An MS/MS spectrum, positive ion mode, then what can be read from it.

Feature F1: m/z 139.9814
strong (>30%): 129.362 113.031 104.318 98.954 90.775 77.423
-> Likely inorganic or metal-containing ion. This scan alone may not settle the call. It comes off at 11.6 min. Energy setting: 15.

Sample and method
Mass spectrometer: Waters SYNAPT G2-S
